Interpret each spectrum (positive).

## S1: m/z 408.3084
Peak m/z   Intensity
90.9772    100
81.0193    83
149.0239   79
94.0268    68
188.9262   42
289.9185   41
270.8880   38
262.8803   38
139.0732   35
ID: Best ion formula, uncertain: C22H43NNaO4+. This ion alone may not settle the call. RT 21.0 min. Collision energy 30.

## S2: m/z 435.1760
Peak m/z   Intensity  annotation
93.0554    100        C3H9O3+
75.0449    48         C3H7O2+
132.0446   41         C8H6NO+
57.0343    32         C3H5O+
90.9776    19
417.1678   17         C21H25N2O7+
225.1034   16         C14H13N2O+
363.4112   13
72.9766    12
162.1373   11
81.8729    11
ID: Best ion formula, uncertain: C21H27N2O8+. (p = 0.63). RT 21.0 min. Collision energy 30.
Ranked candidates for C21H26N2O8 [M+H]+: O=C(Nc1ccc(Cc2ccc(NC(=O)OCC(O)CO)cc2)cc1)OCC(O)CO (in silico): 18%; not listed: 82%

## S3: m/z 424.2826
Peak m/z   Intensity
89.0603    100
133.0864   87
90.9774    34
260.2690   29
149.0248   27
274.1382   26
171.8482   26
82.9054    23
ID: No formula scored well. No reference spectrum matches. RT 21.0 min. Collision energy 30.

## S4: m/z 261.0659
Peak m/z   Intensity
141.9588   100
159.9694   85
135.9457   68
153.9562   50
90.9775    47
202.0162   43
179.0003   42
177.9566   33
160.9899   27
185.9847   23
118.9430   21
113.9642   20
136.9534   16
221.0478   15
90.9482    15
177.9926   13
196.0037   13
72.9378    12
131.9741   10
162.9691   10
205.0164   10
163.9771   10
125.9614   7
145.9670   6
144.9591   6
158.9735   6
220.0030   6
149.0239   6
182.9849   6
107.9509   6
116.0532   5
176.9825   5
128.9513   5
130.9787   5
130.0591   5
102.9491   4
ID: Probably not a sample metabolite as such: iron adduct ion, FeC9H19NO4+. (p = 0.83). RT 21.1 min. Collision energy 30.

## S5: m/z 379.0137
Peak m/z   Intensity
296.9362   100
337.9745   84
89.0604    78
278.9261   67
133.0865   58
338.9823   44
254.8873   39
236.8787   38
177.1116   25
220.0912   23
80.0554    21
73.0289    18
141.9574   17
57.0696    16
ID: Reads as inorganic or metal-containing ion. (p = 0.80). RT 21.1 min. Collision energy 30.

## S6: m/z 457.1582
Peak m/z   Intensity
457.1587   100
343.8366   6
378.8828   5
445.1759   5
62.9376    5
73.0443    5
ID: Ion formula C21H26N2NaO8+; adduct and structure open. This ion alone may not settle the call. RT 21.1 min. Collision energy 30.

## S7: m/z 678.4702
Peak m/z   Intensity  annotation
184.0738   100        C5H15NO4P+
139.0731   7
86.0974    4          C5H12N+
251.9379   4
ID: Best ion formula, uncertain: C35H69NO9P+. Class: Glycerophospholipids. (p = 0.72). RT 21.1 min. Collision energy 30.

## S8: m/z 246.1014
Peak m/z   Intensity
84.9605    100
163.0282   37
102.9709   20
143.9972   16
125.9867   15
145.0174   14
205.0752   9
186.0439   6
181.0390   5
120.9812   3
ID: Probably not a sample metabolite as such: calcium adduct ion, CaC9H20NO4+. (p = 0.85). RT 21.1 min. Collision energy 30.

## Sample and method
Organism listed for the study: Reticulitermes speratus
MS platform: Q Exactive
Run details: tissue: Soldier midgut content; organism: Reticulitermes speratus; isolate: SMC_MT552
Accession: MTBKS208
